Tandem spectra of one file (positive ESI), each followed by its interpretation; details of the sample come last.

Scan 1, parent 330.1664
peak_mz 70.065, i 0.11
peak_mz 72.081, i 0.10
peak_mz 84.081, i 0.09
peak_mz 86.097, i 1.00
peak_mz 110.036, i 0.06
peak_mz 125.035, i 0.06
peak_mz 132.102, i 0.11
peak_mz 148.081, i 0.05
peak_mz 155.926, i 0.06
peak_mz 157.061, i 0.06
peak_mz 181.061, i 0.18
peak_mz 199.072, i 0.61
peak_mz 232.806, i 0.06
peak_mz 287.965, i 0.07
Ion C14H24N3O6+, likely [M+H]+ of C14H23N3O6; structure open. Confidence 0.79. RT = 1.9 min.
Fragment ions: 70.065: C4H8N+ | 72.081: C4H10N+ | 84.081: C5H10N+ | 86.097: C5H12N+ | 110.036: C4H4N3O+ | 125.035: C5H5N2O2+ | 132.102: C6H14NO2+ | 157.061: C6H9N2O3+ | 181.061: C8H9N2O3+ | 199.072: C8H11N2O4+

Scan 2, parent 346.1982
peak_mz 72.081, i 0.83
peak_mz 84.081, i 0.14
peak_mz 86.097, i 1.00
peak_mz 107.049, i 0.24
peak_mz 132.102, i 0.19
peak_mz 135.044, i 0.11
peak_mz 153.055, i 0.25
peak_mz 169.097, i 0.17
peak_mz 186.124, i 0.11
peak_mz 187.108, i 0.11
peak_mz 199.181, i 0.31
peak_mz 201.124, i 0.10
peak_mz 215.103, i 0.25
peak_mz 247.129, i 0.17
[M+H]+ of C15H27N3O6; a weak lead is Val-Asp-Ile, CCC(C)C(NC(=O)C(CC(=O)O)NC(=O)C(N)C(C)C)C(=O)O or something close to it. Class: Polypeptides. Confidence 0.52. RT = 2.0 min.
Structure candidates for C15H27N3O6 [M+H]+, most likely first: 0.14 Val-Asp-Ile, CCC(C)C(NC(=O)C(CC(=O)O)NC(=O)C(N)C(C)C)C(=O)O | 0.06 Val-Asp-Leu, CC(C)CC(NC(=O)C(CC(=O)O)NC(=O)C(N)C(C)C)C(=O)O | 0.80 something else
Fragment ions: 72.081: C4H10N+ | 84.081: C5H10N+ | 86.097: C5H12N+ | 107.049: C7H7O+ | 132.102: C6H14NO2+ | 135.044: C8H7O2+ | 153.055: C8H9O3+ | 169.097: C8H13N2O2+ | 186.124: C8H16N3O2+ | 187.108: C8H15N2O3+ | 199.181: C11H23N2O+ | 201.124: C9H17N2O3+ | 215.103: C9H15N2O4+ | 247.129: C10H19N2O5+ (C5H9NO lost)

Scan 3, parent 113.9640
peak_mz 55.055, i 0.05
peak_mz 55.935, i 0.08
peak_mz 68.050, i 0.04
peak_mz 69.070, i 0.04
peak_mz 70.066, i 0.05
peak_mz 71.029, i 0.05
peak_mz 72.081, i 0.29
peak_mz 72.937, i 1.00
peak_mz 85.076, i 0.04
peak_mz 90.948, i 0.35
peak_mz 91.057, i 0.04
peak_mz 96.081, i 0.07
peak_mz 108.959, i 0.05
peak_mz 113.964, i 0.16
Probably not a sample metabolite as such: iron adduct ion, FeC2H4NO+. Confidence 0.97. RT = 1.8 min

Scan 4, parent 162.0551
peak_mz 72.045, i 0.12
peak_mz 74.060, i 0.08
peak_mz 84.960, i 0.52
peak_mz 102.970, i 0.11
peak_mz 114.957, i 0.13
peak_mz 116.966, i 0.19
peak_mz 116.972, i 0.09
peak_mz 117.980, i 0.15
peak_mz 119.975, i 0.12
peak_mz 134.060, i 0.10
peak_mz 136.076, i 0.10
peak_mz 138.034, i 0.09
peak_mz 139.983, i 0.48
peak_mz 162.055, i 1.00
Tentative composition C9H8NO2+. Some main peaks are unassigned, so the spectrum may be mixed. RT = 1.9 min

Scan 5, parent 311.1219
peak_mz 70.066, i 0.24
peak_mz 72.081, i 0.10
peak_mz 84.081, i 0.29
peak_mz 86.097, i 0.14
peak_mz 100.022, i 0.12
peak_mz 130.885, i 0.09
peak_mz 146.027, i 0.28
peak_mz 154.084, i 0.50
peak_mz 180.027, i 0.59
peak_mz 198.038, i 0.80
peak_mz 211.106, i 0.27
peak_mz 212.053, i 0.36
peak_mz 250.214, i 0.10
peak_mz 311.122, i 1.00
Tentative composition C12H20N2NaO6+. Confidence 0.55. RT = 2.1 min.
Fragment ions: 70.066: C4H8N+ | 72.081: C4H10N+ | 84.081: C5H10N+ | 86.097: C5H12N+ | 154.084: C6H13NNaO2+ | 180.027: C6H7NNaO4+ | 198.038: C6H9NNaO5+ | 211.106: C8H16N2NaO3+ | 212.053: C7H11NNaO5+ (C5H9NO lost) | 311.122: precursor

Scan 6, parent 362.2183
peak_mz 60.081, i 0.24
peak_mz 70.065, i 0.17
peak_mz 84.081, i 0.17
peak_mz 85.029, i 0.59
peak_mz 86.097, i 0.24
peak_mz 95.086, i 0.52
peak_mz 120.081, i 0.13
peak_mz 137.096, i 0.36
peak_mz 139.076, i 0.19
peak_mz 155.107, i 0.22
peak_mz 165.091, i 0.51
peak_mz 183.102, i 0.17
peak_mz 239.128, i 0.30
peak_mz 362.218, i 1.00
Probably CAR 10:1;O3, C17H31NO7, as [M+H]+. Confidence 0.86. RT = 2.2 min.
Fragment ions: 60.081: C3H10N+ | 70.065: C4H8N+ | 84.081: C5H10N+ | 85.029: C4H5O2+ | 86.097: C5H12N+ | 95.086: C7H11+ | 120.081: C8H10N+ | 137.096: C9H13O+ | 139.076: C8H11O2+ | 155.107: C9H15O2+ | 165.091: C10H13O2+ | 183.102: C10H15O3+ | 362.218: precursor

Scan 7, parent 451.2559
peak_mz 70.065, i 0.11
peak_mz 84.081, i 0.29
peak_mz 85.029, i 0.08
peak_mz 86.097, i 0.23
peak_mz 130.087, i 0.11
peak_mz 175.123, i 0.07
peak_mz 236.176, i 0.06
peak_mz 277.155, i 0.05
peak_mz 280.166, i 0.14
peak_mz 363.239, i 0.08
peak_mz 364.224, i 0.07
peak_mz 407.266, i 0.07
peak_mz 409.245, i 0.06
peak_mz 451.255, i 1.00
Tentative composition C22H35N4O6+. Confidence 0.53. RT = 2.1 min.
Fragment ions: 70.065: C4H8N+ | 84.081: C5H10N+ | 85.029: C4H5O2+ | 86.097: C5H12N+ | 130.087: C6H12NO2+ | 175.123: C11H15N2+ | 236.176: C13H22N3O+ | 277.155: C15H21N2O3+ | 280.166: C14H22N3O3+ | 363.239: C19H31N4O3+ (C3H4O3 lost) | 364.224: C19H30N3O4+ (C3H5NO2 lost) | 407.266: C21H35N4O4+ (CO2 lost) | 409.245: C20H33N4O5+ (C2H2O lost) | 451.255: precursor

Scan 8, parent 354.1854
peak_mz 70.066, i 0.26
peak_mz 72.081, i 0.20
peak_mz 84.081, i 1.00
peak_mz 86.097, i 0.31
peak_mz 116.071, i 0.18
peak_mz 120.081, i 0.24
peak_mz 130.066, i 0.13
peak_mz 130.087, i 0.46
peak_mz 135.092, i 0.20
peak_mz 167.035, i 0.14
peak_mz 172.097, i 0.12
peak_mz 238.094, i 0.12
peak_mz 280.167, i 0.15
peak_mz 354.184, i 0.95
Ion formula C17H28N3O3S+; adduct and structure open. A better scan would help confirm this. Confidence 0.90. RT = 2.2 min.
Fragment ions: 70.066: C4H8N+ | 72.081: C4H10N+ | 84.081: C5H10N+ | 86.097: C5H12N+ | 116.071: C5H10NO2+ | 120.081: C8H10N+ | 130.066: C9H8N+ | 130.087: C6H12NO2+ | 135.092: C8H11N2+ | 172.097: C8H14NO3+ | 280.167: C14H22N3O3+ (C3H6S lost) | 354.184: precursor

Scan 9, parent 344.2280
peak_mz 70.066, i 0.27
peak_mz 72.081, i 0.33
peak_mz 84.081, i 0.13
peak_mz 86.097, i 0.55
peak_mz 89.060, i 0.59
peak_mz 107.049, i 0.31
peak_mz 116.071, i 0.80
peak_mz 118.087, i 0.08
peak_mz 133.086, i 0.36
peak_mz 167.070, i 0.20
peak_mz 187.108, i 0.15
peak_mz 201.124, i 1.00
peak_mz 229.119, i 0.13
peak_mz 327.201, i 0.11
Tentative composition C14H34NO8+. Class: Organooxygen compounds. Confidence 0.89. RT = 2.2 min.
Fragment ions: 89.060: C4H9O2+ | 107.049: C7H7O+ | 133.086: C6H13O3+ | 167.070: C9H11O3+ | 327.201: C14H31O8+ (NH3 lost)

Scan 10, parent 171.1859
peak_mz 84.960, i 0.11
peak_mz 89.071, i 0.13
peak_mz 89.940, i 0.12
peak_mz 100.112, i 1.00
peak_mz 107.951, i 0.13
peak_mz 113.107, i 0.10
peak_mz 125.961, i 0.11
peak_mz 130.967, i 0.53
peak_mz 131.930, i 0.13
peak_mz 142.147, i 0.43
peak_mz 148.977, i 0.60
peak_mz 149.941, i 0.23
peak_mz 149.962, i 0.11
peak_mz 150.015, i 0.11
Ion formula C10H23N2+; adduct and structure open. A better scan would help confirm this. Some main peaks are unassigned, so the spectrum may be mixed. RT = 1.7 min

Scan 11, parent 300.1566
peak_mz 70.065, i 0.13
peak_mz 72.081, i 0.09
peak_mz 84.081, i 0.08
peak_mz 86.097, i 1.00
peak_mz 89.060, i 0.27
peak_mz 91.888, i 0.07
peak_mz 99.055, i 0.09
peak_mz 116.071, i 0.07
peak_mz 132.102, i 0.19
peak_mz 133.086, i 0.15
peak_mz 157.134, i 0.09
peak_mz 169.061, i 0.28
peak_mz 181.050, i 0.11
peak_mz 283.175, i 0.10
Tentative composition C13H22N3O5+. A better scan would help confirm this. Confidence 0.76. RT = 2.2 min.
Fragment ions: 70.065: C4H8N+ | 72.081: C4H10N+ | 84.081: C5H10N+ | 86.097: C5H12N+ | 89.060: C4H9O2+ | 99.055: C4H7N2O+ | 116.071: C5H10NO2+ | 132.102: C6H14NO2+ | 133.086: C6H13O3+ | 157.134: C8H17N2O+ | 169.061: C7H9N2O3+ | 181.050: C9H9O4+

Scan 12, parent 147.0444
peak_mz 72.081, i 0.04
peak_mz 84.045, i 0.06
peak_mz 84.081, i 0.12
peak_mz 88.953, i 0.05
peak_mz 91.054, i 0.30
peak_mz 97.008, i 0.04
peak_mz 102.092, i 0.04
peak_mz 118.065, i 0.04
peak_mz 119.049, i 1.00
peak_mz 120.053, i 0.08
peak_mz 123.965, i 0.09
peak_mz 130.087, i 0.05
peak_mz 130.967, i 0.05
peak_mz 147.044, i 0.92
Precursor loses CO to 119.049. Small ions: 91.054 C7H7+, 84.081 C5H10N+, 84.045 C4H6NO+. Commonly read as 91.054 (benzyl or tropylium), though other structures fit. Formula: undetermined. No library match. RT = 2.2 min

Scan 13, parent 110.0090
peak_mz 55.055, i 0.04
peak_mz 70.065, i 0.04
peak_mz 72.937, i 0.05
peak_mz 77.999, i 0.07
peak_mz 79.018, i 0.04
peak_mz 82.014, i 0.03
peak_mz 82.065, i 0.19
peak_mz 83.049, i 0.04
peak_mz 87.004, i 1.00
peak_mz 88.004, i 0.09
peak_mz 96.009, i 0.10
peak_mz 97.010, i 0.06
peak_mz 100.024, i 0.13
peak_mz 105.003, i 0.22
Probably not a sample metabolite as such: magnesium adduct ion, MgC3H4NO2+. Confidence 0.94. RT = 2.1 min

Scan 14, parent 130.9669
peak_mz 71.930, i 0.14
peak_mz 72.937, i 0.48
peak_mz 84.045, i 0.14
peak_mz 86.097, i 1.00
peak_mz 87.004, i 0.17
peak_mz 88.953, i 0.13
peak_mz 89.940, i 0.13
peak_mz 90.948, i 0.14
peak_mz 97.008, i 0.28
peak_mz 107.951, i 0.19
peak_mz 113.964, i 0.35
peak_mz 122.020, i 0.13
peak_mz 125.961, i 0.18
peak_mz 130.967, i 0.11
Probably not a sample metabolite as such: iron adduct ion, FeC2H5NO2+. Confidence 0.97. RT = 1.9 min

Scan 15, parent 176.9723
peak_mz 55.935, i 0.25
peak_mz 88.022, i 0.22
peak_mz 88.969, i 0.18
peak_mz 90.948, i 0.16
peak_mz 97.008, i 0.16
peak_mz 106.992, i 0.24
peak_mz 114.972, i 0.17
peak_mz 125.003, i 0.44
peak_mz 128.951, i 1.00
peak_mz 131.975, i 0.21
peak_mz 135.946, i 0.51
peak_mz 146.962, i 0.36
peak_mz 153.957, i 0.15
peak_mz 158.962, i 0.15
Likely inorganic or metal-containing ion. Confidence 0.80. RT = 1.7 min

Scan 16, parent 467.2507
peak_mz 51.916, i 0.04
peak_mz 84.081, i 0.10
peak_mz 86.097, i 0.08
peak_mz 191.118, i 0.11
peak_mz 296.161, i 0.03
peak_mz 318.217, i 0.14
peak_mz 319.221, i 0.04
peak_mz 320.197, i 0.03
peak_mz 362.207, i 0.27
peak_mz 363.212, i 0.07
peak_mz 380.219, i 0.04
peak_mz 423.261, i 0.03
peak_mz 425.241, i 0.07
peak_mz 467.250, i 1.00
Ion C22H35N4O7+, likely [M+H]+ of C22H34N4O7; structure open. Class: Carboxylic acids and derivatives. Confidence 0.84. RT = 2.2 min.
Structure candidates for C22H34N4O7 [M+H]+, most likely first: 0.13 CC(=O)NC(CCCCN=c1ccn(CCCCC(NC(C)=O)C(=O)O)c(C)c1O)C(=O)O | 0.87 something else
Fragment ions: 84.081: C5H10N+ | 86.097: C5H12N+ | 191.118: C11H15N2O+ | 296.161: C14H22N3O4+ | 318.217: C18H28N3O2+ | 320.197: C17H26N3O3+ | 362.207: C19H28N3O4+ | 380.219: C19H30N3O5+ (C3H5NO2 lost) | 423.261: C21H35N4O5+ (CO2 lost) | 425.241: C20H33N4O6+ (C2H2O lost) | 467.250: precursor

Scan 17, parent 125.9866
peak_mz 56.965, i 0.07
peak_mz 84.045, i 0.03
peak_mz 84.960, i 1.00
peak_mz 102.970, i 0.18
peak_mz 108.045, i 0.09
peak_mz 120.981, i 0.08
Probably not a sample metabolite as such: calcium adduct ion, CaC3H4NO2+. Confidence 0.65. RT = 1.9 min

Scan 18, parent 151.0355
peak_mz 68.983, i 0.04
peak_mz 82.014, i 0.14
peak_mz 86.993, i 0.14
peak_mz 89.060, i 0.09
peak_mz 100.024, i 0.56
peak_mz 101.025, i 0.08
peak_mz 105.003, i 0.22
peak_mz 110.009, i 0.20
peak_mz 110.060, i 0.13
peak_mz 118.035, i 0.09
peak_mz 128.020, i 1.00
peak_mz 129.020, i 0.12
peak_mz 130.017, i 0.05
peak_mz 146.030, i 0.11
Probably not a sample metabolite as such: magnesium adduct ion, MgC5H7N2O2+. Confidence 0.79. RT = 1.8 min

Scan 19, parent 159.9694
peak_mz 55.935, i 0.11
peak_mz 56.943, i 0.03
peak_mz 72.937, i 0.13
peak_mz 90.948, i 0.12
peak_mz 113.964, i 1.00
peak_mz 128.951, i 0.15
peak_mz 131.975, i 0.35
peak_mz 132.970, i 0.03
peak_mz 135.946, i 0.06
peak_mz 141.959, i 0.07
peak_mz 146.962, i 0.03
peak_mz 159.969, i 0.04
Likely inorganic or metal-containing ion. Confidence 0.80. RT = 1.8 min

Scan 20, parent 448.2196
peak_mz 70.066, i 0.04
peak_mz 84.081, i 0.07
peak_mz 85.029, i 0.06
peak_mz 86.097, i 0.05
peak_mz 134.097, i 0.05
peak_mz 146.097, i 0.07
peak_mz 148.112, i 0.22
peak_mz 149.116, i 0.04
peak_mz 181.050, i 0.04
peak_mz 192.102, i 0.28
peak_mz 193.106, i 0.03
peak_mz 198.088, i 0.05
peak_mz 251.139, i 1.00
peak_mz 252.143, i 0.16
Small ions: 148.112 C10H14N+, 146.097 C10H12N+, 134.097 C9H12N+, 85.029 C4H5O2+, 84.081 C5H10N+. Formula: undetermined. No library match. RT = 2.1 min

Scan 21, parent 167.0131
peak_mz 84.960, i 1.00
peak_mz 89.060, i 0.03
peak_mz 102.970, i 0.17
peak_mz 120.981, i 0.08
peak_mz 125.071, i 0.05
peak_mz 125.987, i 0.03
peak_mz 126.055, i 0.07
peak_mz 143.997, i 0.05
Likely inorganic or metal-containing ion. Confidence 0.80. RT = 1.8 min

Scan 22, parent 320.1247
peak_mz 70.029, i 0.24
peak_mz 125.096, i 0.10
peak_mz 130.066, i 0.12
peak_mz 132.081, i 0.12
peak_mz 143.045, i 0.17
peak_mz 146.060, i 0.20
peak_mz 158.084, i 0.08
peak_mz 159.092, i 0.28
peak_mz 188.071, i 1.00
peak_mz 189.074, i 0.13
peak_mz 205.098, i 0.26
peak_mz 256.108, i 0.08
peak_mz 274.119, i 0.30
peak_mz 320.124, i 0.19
[M+H]+ of C15H17N3O5; a weak lead is NC(CC(=O)NC(Cc1c[nH]c2ccccc12)C(=O)O)C(=O)O or something close to it. Class: Carboxylic acids and derivatives. Confidence 0.52. RT = 2.1 min.
Structure candidates for C15H17N3O5 [M+H]+, most likely first: 0.40 NC(CC(=O)NC(Cc1c[nH]c2ccccc12)C(=O)O)C(=O)O | 0.21 aspartyltryptophan, NC(CC(=O)O)C(=O)NC(Cc1c[nH]c2ccccc12)C(=O)O | 0.39 something else
Fragment ions: 70.029: C3H4NO+ | 125.096: C8H13O+ | 130.066: C9H8N+ | 132.081: C9H10N+ | 143.045: C5H7N2O3+ | 146.060: C9H8NO+ | 159.092: C10H11N2+ | 188.071: C11H10NO2+ | 205.098: C11H13N2O2+ | 256.108: C14H14N3O2+ (CH2O2 + H2O lost) | 274.119: C14H16N3O3+ (CH2O2 lost) | 320.124: precursor

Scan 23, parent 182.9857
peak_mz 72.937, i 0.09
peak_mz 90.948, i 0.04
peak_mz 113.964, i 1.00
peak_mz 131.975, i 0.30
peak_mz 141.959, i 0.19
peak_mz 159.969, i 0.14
Likely inorganic or metal-containing ion. Confidence 0.80. RT = 1.9 min

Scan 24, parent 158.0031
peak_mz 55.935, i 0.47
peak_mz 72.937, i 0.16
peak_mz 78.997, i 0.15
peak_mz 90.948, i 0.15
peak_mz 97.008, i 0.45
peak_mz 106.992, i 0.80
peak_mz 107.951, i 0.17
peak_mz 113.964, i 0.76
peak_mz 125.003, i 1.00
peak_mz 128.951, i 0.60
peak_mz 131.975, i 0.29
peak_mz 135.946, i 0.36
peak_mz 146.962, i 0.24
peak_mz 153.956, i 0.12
Probably not a sample metabolite as such: iron adduct ion, FeC5H10O2+. A better scan would help confirm this. Confidence 0.95. RT = 2.2 min

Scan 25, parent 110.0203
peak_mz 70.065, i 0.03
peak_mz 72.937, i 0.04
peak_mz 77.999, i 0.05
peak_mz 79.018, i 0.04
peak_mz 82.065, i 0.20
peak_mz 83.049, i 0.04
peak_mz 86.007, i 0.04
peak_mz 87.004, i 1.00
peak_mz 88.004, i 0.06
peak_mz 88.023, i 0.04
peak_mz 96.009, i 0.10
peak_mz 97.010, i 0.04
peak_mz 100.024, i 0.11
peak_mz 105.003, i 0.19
Probably not a sample metabolite as such: magnesium adduct ion, MgC2H4N3O+. Confidence 0.91. RT = 1.8 min

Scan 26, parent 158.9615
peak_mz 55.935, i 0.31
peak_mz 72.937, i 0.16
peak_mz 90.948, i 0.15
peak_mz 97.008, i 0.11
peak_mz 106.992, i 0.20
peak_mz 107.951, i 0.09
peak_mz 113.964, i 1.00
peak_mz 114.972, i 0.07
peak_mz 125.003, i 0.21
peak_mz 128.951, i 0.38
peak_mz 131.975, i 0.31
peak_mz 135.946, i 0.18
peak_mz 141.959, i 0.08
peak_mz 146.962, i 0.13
Likely inorganic or metal-containing ion. Confidence 0.80. RT = 1.9 min

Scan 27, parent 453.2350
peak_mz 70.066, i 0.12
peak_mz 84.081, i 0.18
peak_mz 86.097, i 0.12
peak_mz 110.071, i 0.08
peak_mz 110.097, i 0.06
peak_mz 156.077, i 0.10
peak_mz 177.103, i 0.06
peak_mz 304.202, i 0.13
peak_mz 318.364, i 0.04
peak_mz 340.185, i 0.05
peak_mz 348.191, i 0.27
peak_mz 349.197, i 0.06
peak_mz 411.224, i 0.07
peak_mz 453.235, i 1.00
Tentative composition C21H33N4O7+. Confidence 0.61. RT = 2.1 min.
Fragment ions: 70.066: C4H8N+ | 84.081: C5H10N+ | 86.097: C5H12N+ | 110.071: C5H8N3+ | 110.097: C7H12N+ | 156.077: C6H10N3O2+ | 177.103: C10H13N2O+ | 304.202: C17H26N3O2+ | 348.191: C18H26N3O4+ | 411.224: C19H31N4O6+ (C2H2O lost) | 453.235: precursor

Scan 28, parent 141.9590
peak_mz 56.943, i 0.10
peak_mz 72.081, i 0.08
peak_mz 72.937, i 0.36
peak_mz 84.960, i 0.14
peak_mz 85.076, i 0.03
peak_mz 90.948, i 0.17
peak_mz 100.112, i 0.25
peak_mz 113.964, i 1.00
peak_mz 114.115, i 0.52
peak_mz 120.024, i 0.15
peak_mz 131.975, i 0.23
Likely inorganic or metal-containing ion. Confidence 0.80. RT = 2.2 min

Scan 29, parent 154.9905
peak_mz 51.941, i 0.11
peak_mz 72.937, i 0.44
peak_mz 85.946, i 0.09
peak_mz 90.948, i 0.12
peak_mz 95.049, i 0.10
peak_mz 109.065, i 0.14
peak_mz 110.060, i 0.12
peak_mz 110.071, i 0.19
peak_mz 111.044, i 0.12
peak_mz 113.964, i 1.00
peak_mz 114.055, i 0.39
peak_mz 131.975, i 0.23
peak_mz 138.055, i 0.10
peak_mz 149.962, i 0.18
Probably not a sample metabolite as such: iron adduct ion, FeC4H7N2O+. Confidence 0.97. RT = 2.0 min

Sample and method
Organism or sample type: Mus musculus
Instrument: Q Exactive
Run details: treatment: mono-colonized with Paraprevotella xylaniphila; material: feces
Title: Mono-Colonized GF Reporter Mice
MassIVE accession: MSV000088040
